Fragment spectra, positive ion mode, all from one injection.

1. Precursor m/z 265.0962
140.048 = 10000 (C10H6N+) | 205.077 = 6084 (C14H9N2+ (C2H4O2 lost)) | 206.081 = 2800 | 152.059 = 2781 | 151.056 = 2617 | 178.064 = 2120 (C13H8N+ (C3H5NO2 lost)) | 115.054 = 2073 (C9H7+) | 141.051 = 1642 | 218.083 = 1522 | 177.055 = 1329
Call: C16H13N2O2+; most likely C16H12N2O2 as [M+H]+. No structure assigned. (p = 0.85). Observed at 74 s.

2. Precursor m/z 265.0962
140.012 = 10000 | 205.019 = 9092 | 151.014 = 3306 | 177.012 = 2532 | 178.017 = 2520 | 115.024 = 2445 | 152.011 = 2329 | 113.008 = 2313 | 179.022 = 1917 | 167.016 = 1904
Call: The ion is C16H13N2O2+. A better scan would help confirm this. Some main peaks are unassigned, so the spectrum may be mixed. Observed at 75 s.

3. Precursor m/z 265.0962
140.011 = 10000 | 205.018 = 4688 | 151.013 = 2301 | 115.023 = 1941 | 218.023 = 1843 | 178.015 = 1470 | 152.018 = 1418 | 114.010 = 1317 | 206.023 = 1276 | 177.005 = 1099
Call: The ion is C16H13N2O2+. A better scan would help confirm this. Some main peaks are unassigned, so the spectrum may be mixed. Observed at 76 s.

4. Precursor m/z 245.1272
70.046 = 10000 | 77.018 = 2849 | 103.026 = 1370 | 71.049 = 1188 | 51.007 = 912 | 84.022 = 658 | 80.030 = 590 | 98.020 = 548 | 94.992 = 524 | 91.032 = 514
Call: Tentative composition C14H17N2O2+. A better scan would help confirm this. Some main peaks are unassigned, so the spectrum may be mixed. Observed at 76 s.

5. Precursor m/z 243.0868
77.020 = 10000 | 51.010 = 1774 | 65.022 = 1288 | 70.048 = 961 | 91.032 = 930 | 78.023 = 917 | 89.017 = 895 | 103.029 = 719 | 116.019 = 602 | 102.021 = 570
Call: The ion is C12H11N4O2+. A better scan would help confirm this. Some main peaks are unassigned, so the spectrum may be mixed. Observed at 77 s.

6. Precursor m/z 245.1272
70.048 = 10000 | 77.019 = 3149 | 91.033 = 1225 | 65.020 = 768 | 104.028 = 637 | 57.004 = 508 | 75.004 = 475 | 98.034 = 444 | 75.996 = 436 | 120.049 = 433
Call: Tentative composition C14H17N2O2+. A better scan would help confirm this. Some main peaks are unassigned, so the spectrum may be mixed. Observed at 77 s.

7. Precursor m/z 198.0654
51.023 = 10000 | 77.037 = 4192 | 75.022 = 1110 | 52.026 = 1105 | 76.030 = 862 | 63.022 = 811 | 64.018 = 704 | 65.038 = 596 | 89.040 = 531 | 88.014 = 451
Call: Tentative formulas, best first: C11H8N3O+ 0.82. The first would be C11H7N3O as [M+H]+. Under C11H8N3O+: fragment formulas: 89.040 C7H5+, 77.037 C6H5+, 65.038 C5H5+, 64.018 C4H2N+, 63.022 C5H3+, 51.023 C4H3+. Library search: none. Observed at 77 s.

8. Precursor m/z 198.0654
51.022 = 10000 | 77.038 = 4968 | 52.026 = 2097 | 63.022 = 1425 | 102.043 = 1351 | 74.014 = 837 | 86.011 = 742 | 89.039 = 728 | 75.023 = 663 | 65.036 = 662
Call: Low-mass fragments fit 89.039 C7H5+. Tentative formulas, best first: C10H13ClNO+ 0.11. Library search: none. Observed at 78 s.

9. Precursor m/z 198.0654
51.022 = 10000 (C4H3+) | 77.038 = 3513 (C6H5+) | 74.013 = 1829 | 89.036 = 1362 | 75.022 = 1100 | 76.028 = 1098 | 65.037 = 982 (C5H5+) | 63.022 = 833 (C5H3+) | 53.038 = 808 | 102.046 = 751
Call: Tentative composition C11H8N3O+. May be an in-source fragment. (p = 0.65). Observed at 78 s.

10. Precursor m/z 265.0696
140.048 = 10000 | 68.012 = 6519 | 205.071 = 6084 | 68.055 = 3811 | 103.051 = 3359 | 128.049 = 3020 (C9H6N+) | 141.059 = 2798 | 181.069 = 2742 | 168.063 = 2712 | 113.040 = 2502
Call: Likely lumichrome, Cc1cc2nc3[nH]c(=O)[nH]c(=O)c3nc2cc1C (C12H10N4O2, [M+Na]+). This ion alone may not settle the call. (p = 0.77). Observed at 78 s.

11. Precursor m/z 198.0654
51.022 = 10000 (C4H3+) | 77.037 = 4280 | 89.038 = 1400 (C7H5+) | 65.038 = 1143 (C5H5+) | 52.028 = 1033 | 101.039 = 931 (C8H5+ (C3H3N3O lost)) | 91.056 = 927 | 75.023 = 894 | 102.032 = 550 (C7H4N+ (C4H4N2O lost)) | 74.014 = 492
Call: Tentative composition C11H8N3O+. May be an in-source fragment. (p = 0.80). Observed at 79 s.

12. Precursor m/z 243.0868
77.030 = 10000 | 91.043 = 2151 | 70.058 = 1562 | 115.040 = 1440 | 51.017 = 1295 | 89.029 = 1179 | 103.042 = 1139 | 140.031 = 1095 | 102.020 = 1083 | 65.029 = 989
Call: The ion is C12H11N4O2+. A better scan would help confirm this. Some main peaks are unassigned, so the spectrum may be mixed. Observed at 82 s.

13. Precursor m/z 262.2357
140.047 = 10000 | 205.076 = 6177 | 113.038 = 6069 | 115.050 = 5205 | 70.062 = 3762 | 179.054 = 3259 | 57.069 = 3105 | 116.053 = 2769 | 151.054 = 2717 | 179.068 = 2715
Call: Tentative composition C14H32NO3+. A better scan would help confirm this. Some main peaks are unassigned, so the spectrum may be mixed. Observed at 83 s.

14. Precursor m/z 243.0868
77.038 = 10000 (C6H5+ phenyl) | 89.040 = 3330 (C7H5+) | 91.054 = 2732 (C7H7+) | 65.038 = 2698 (C5H5+) | 115.052 = 2256 | 78.041 = 1973 | 51.022 = 1677 (C4H3+) | 140.048 = 1326 (C10H6N+) | 116.052 = 1261 | 70.065 = 1152
Call: Likely lumichrome, Cc1cc2nc3[nH]c(=O)[nH]c(=O)c3nc2cc1C (C12H10N4O2, [M+H]+). (p = 0.78). Observed at 83 s.
Possible structures for C12H10N4O2 [M+H]+ (probability): lumichrome, Cc1cc2nc3[nH]c(=O)[nH]c(=O)c3nc2cc1C, p=0.78 | Cc1cc2[nH]c(=O)c3n[nH]nc3c(=O)c2cc1C, p=0.03 | something else, p=0.19

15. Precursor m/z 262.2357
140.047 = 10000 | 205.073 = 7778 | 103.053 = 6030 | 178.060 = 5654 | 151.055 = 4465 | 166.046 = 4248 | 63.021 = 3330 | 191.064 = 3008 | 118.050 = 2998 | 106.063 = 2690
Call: Tentative composition C14H32NO3+. A better scan would help confirm this. Some main peaks are unassigned, so the spectrum may be mixed. Observed at 83 s.

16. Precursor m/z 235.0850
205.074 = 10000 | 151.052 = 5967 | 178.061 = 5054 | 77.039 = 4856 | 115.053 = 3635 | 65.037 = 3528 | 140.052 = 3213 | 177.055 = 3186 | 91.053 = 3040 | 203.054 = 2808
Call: The ion is C15H11N2O+. A better scan would help confirm this. Some main peaks are unassigned, so the spectrum may be mixed. Observed at 83 s.

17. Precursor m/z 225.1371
154.063 = 10000 (C11H8N+ (C4H9N lost)) | 127.053 = 6465 (C10H7+ (C5H10N2 lost)) | 115.053 = 4358 (C9H7+) | 128.050 = 4260 (C9H6N+ (C6H11N lost)) | 140.048 = 3735 (C10H6N+ (C5H11N lost)) | 77.037 = 2617 (C6H5+) | 153.051 = 1536 | 181.075 = 1294 (C12H9N2+ (C3H8 lost)) | 126.044 = 1238 | 101.036 = 1185
Call: C15H17N2+; most likely C15H16N2 as [M+H]+. No structure assigned. (p = 0.83). Observed at 85 s.
Possible structures for C15H16N2 [M+H]+ (probability): 1-butyl-9H-pyrido[3,4-b]indole, CCCCc1nccc2c1[nH]c1ccccc12, p=0.23 | 1-(2-methylpropyl)-9H-pyrido[3,4-b]indole, CC(C)Cc1nccc2c1[nH]c1ccccc12, p=0.17 | something else, p=0.60

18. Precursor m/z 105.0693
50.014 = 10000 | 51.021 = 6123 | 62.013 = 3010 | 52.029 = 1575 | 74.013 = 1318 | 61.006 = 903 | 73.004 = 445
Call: The ion is C8H9+. A better scan would help confirm this. Some main peaks are unassigned, so the spectrum may be mixed. Observed at 85 s.

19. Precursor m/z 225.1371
154.064 = 10000 (C11H8N+ (C4H9N lost)) | 127.052 = 8452 (C10H7+ (C5H10N2 lost)) | 128.052 = 7837 | 140.048 = 3801 (C10H6N+ (C5H11N lost)) | 115.052 = 2935 (C9H7+) | 77.037 = 2671 (C6H5+) | 102.044 = 2319 | 113.036 = 1934 | 89.039 = 1909 (C7H5+) | 117.053 = 1750
Call: C15H17N2+; most likely C15H16N2 as [M+H]+. No structure assigned. (p = 0.83). Observed at 85 s.
Possible structures for C15H16N2 [M+H]+ (probability): 1-butyl-9H-pyrido[3,4-b]indole, CCCCc1nccc2c1[nH]c1ccccc12, p=0.23 | 1-(2-methylpropyl)-9H-pyrido[3,4-b]indole, CC(C)Cc1nccc2c1[nH]c1ccccc12, p=0.17 | something else, p=0.60

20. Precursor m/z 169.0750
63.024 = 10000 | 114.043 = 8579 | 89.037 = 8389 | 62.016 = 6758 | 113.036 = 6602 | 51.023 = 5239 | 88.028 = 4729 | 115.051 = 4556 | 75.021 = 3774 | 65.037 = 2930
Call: The ion is C11H9N2+. A better scan would help confirm this. Some main peaks are unassigned, so the spectrum may be mixed. Observed at 86 s.

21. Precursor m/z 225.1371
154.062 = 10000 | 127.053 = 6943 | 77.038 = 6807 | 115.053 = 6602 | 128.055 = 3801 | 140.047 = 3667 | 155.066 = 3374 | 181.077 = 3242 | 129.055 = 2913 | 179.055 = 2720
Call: The ion is C15H17N2+. A better scan would help confirm this. Some main peaks are unassigned, so the spectrum may be mixed. Observed at 86 s.

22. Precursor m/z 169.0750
63.022 = 10000 (C5H3+) | 89.036 = 9453 | 65.037 = 9448 (C5H5+) | 113.037 = 8481 (C9H5+ (C2H4N2 lost)) | 88.030 = 7793 | 115.049 = 3960 | 114.044 = 3530 | 50.014 = 2383 | 51.022 = 2229 (C4H3+) | 77.036 = 2188
Call: Tentatively Norharman, c1ccc2c(c1)[nH]c1cnccc12 (C11H8N2, [M+H]+). (p = 0.52). Observed at 86 s.
Possible structures for C11H8N2 [M+H]+ (probability): Norharman, c1ccc2c(c1)[nH]c1cnccc12, p=0.52 | C1=Cc2c[nH]c3cccc(c23)C=N1, p=0.04 | something else, p=0.44

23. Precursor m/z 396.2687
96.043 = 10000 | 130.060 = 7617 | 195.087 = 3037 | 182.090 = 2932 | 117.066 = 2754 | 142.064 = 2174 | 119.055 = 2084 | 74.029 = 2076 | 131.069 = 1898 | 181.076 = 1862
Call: No formula scored well. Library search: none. Observed at 87 s.

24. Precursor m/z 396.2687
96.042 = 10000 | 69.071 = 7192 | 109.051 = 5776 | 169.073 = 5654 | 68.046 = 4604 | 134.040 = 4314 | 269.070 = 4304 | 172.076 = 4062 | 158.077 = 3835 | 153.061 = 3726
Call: Low-mass fragments fit 69.071 C5H9+. No formula scored well. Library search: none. Observed at 88 s.

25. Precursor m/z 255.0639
65.038 = 10000 (C5H5+) | 91.055 = 5864 (C7H7+) | 152.060 = 2400 | 128.061 = 2188 | 151.052 = 2083 | 81.032 = 1927 (C5H5O+) | 115.051 = 1761 | 77.037 = 1591 (C6H5+) | 68.996 = 1501 (C3HO2+) | 78.046 = 1421
Call: C15H11O4+; most likely C15H10O4 as [M+H]+. No structure assigned. A better scan would help confirm this. (p = 0.84). Observed at 88 s.
Possible structures for C15H10O4 [M+H]+ (probability): Chrysin, O=c1cc(-c2ccccc2)oc2cc(O)cc(O)c12, p=0.10 | Daidzein, O=c1c(-c2ccc(O)cc2)coc2cc(O)ccc12, p=0.08 | something else, p=0.82

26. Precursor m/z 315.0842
91.053 = 10000 (C7H7+) | 115.054 = 8687 (C9H7+) | 118.040 = 8076 | 65.037 = 7690 (C5H5+) | 127.051 = 7256 | 77.037 = 6758 (C6H5+) | 141.067 = 6387 | 151.051 = 4602 | 108.020 = 4321 | 105.030 = 4133
Call: Tentative composition C17H15O6+. (p = 0.83). Observed at 90 s.

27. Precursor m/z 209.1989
55.054 = 10000 (C4H7+) | 65.038 = 2898 (C5H5+) | 54.033 = 2800 (C3H4N+) | 52.938 = 2113 | 88.027 = 1809 | 105.072 = 1669 | 104.047 = 1598 | 115.049 = 1293 | 55.017 = 1276 | 167.068 = 1144
Call: The ion is C13H25N2+. A better scan would help confirm this. (p = 0.97). Observed at 91 s.

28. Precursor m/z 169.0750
63.021 = 10000 (C5H3+) | 89.038 = 9854 (C7H5+ (C4H4N2 lost)) | 65.037 = 4905 (C5H5+) | 74.014 = 2910 | 62.014 = 2769 | 115.052 = 2417 | 113.039 = 2355 (C9H5+ (C2H4N2 lost)) | 51.022 = 2065 (C4H3+) | 88.028 = 1527 | 75.022 = 1501
Call: Tentatively Norharman, c1ccc2c(c1)[nH]c1cnccc12 (C11H8N2, [M+H]+). (p = 0.53). Observed at 94 s.
Possible structures for C11H8N2 [M+H]+ (probability): Norharman, c1ccc2c(c1)[nH]c1cnccc12, p=0.53 | C1=Cc2c[nH]c3cccc(c23)C=N1, p=0.04 | something else, p=0.43

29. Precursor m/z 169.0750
63.022 = 10000 (C5H3+) | 89.038 = 4736 (C7H5+ (C4H4N2 lost)) | 115.054 = 3542 (C9H7+ (C2H2N2 lost)) | 62.013 = 2568 | 75.022 = 2476 | 65.038 = 2336 (C5H5+) | 113.038 = 2317 (C9H5+ (C2H4N2 lost)) | 88.030 = 1385 | 87.021 = 1276 | 51.023 = 1192 (C4H3+)
Call: Tentatively Norharman, c1ccc2c(c1)[nH]c1cnccc12 (C11H8N2, [M+H]+). (p = 0.52). Observed at 95 s.
Possible structures for C11H8N2 [M+H]+ (probability): Norharman, c1ccc2c(c1)[nH]c1cnccc12, p=0.52 | C1=Cc2c[nH]c3cccc(c23)C=N1, p=0.04 | something else, p=0.44

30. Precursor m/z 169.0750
63.023 = 10000 (C5H3+) | 89.038 = 5269 (C7H5+ (C4H4N2 lost)) | 115.050 = 4590 | 113.038 = 3513 (C9H5+ (C2H4N2 lost)) | 51.022 = 2434 (C4H3+) | 65.037 = 2274 (C5H5+) | 99.010 = 1888 | 74.014 = 1261 | 140.046 = 1209 | 68.012 = 1193
Call: Tentatively Norharman, c1ccc2c(c1)[nH]c1cnccc12 (C11H8N2, [M+H]+). (p = 0.52). Observed at 96 s.
Possible structures for C11H8N2 [M+H]+ (probability): Norharman, c1ccc2c(c1)[nH]c1cnccc12, p=0.52 | C1=Cc2c[nH]c3cccc(c23)C=N1, p=0.04 | something else, p=0.44

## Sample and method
Organism or sample type: Antarctic bacteria
Instrument: Agilent QTOF
Preparation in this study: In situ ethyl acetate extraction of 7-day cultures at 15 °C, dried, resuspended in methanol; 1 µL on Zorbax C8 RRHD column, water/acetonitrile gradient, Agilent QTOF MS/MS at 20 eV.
Medium: IMA
Study: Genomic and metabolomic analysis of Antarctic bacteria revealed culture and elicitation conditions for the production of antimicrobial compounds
Keywords: Metabolome, Antarctic, Bacteria
Accession: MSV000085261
